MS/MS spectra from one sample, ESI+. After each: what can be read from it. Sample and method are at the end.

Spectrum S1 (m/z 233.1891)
57.070:51[C4H9+] 59.049:25[C3H7O+] 71.049:18[C4H7O+] 101.059:100 107.085:17[C8H11+] 109.064:16[C7H9O+] 119.085:16[C9H11+] 147.116:27[C11H15+ loss of C5H10O] 149.096:23[C10H13O+ loss of C6H12] 158.997:20 159.116:16[C12H15+ loss of C4H10O] 162.956:27 175.148:24[C13H19+ loss of C3H6O] 177.127:18[C12H17O+ loss of C4H8] 179.106:18 179.143:69[C12H19O+ loss of C4H6] 189.163:18[C14H21+ loss of C2H4O] 217.158:49[C15H21O+ loss of CH4]
Best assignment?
Ion formula probably C16H25O+. Elutes at 736 s.

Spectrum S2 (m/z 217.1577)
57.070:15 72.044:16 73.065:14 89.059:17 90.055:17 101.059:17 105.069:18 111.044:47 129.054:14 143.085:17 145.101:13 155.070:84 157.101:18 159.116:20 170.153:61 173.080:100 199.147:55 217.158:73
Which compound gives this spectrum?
Ion formula probably C15H21O+. Some main peaks are unassigned, so the spectrum may be mixed. Elutes at 733 s.

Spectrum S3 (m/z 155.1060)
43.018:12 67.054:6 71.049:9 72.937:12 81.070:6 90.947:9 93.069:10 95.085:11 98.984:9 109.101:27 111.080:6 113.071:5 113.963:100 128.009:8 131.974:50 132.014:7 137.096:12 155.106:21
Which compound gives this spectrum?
Ion C9H15O2+, likely [M+H]+ of C9H14O2; structure open. Some main peaks are unassigned, so the spectrum may be mixed. Elutes at 739 s.

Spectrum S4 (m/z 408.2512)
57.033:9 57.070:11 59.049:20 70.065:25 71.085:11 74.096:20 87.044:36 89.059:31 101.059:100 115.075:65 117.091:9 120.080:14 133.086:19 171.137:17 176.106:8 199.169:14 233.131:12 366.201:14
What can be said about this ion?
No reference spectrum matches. No confident formula. Fragments with one fitting formula: 171.137 C10H19O2+, 133.086 C6H13O3+, 120.080 C8H10N+, 117.091 C6H13O2+, 115.075 C6H11O2+, 101.059 C5H9O2+, 89.059 C4H9O2+, 87.044 C4H7O2+, 74.096 C4H12N+, 71.085 C5H11+, 70.065 C4H8N+, 59.049 C3H7O+, 57.070 C4H9+, 57.033 C3H5O+. Elutes at 735 s.

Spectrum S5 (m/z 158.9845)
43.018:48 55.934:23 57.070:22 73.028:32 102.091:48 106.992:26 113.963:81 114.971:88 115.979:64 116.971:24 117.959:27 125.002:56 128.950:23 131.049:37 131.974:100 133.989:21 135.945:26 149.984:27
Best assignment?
Reads as iron adduct ion (FeC3H7N2O2+). Elutes at 733 s.

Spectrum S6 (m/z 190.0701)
59.049:24[C3H7O+] 73.028:100[C3H5O2+] 73.065:11[C4H9O+] 84.959:4 101.963:6 117.958:6 118.966:16 133.101:5 135.945:8 144.065:78[C6H10NO3+ loss of CH2O2] 145.069:4 145.953:8 153.955:5 162.956:26 163.964:6 167.055:7 179.982:6 180.966:9
Which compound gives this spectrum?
Ion C7H12NO5+, likely [M+H]+ of C7H11NO5; structure open. Elutes at 733 s.

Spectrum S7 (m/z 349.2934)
57.070:19[C4H9+] 59.049:12[C3H7O+] 70.065:4 71.085:21[C5H11+] 73.028:4[C3H5O2+] 74.096:3 85.101:13[C6H13+] 87.044:22[C4H7O2+] 89.059:33 99.116:3 101.059:100[C5H9O2+] 107.070:3 133.085:11 151.096:27[C6H15O4+] 199.168:4 227.200:66 228.203:7 251.200:3
Identity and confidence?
Tentatively 2-[2-[2-(2-undecoxyethoxy)ethoxy]ethoxy]ethanol, CCCCCCCCCCCOCCOCCOCCOCCO or a related isomer (C19H40O5, [M+H]+). Elutes at 738 s.
Candidates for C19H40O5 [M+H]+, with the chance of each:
- 2-[2-[2-(2-undecoxyethoxy)ethoxy]ethoxy]ethanol, CCCCCCCCCCCOCCOCCOCCOCCO (0.40)
- 2-[2-[2-[2-(3-methyldecoxy)ethoxy]ethoxy]ethoxy]ethanol, CCCCCCCC(C)CCOCCOCCOCCOCCO (0.04)
- 2-[2-[2-[2-(2-methyldecoxy)ethoxy]ethoxy]ethoxy]ethanol, CCCCCCCCC(C)COCCOCCOCCOCCO (0.04)
- something else (0.52)

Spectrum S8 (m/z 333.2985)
57.070:60[C4H9+] 59.049:13[C3H7O+] 70.065:8 71.085:47[C5H11+] 73.028:30[C3H5O2+] 74.096:7 85.101:41[C6H13+] 86.096:5 87.044:40[C4H7O2+] 89.059:100 107.070:6[C4H11O3+] 116.070:8 133.085:31 151.096:12[C6H15O4+] 195.122:9 227.200:40 228.203:8 233.069:6
What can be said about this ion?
Tentatively 2-[2-(2-tridecoxyethoxy)ethoxy]ethanol, CCCCCCCCCCCCCOCCOCCOCCO or a related isomer (C19H40O4, [M+H]+). Class: Organooxygen compounds. Elutes at 735 s.
Candidates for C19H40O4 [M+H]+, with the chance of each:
- 2-[2-(2-tridecoxyethoxy)ethoxy]ethanol, CCCCCCCCCCCCCOCCOCCOCCO (0.37)
- something else (0.63)

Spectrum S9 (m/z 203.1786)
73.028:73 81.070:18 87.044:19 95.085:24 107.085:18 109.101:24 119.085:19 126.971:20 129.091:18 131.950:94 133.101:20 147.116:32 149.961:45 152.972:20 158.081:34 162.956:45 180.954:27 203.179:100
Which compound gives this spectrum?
Composition C15H23+; not identified further. Some main peaks are unassigned, so the spectrum may be mixed. Elutes at 737 s.

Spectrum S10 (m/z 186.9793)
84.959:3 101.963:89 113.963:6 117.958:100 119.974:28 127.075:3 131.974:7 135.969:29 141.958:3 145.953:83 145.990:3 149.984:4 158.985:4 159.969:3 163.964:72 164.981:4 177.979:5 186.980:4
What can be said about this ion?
Reads as inorganic or metal-containing ion. Elutes at 741 s.

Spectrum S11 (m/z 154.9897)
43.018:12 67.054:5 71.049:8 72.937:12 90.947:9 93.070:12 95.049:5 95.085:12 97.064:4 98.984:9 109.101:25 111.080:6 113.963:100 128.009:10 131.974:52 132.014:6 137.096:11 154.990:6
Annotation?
Reads as iron adduct ion (FeC4H7N2O+). Elutes at 734 s.

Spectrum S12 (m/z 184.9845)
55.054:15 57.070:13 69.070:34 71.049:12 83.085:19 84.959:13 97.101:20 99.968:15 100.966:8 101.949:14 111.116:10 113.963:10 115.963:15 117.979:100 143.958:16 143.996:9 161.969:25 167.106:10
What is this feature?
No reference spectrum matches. No confident formula. Elutes at 731 s.

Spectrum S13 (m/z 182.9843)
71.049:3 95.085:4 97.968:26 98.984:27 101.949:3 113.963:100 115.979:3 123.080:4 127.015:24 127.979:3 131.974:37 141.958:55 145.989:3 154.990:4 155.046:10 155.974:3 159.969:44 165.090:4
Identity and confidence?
Reads as iron adduct ion (FeC5H7N2O2+). Elutes at 734 s.

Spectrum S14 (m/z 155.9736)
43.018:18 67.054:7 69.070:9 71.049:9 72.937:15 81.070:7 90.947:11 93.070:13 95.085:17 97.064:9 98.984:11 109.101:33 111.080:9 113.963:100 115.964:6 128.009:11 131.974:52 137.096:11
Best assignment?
Reads as iron adduct ion (FeC4H6NO2+). Elutes at 735 s.

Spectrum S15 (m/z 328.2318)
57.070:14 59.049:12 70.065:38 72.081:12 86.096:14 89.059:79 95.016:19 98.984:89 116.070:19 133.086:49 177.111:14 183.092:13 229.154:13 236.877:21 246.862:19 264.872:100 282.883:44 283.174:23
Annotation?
Ion formula probably C14H34NO7+. Some main peaks are unassigned, so the spectrum may be mixed. Elutes at 740 s.

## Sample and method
Organism or sample type: Archangium primigenium
Acquired on: Orbitrap Fusion
This injection: method: Orbitrap Fusion
Title: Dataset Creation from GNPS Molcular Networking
Tags: Archangium
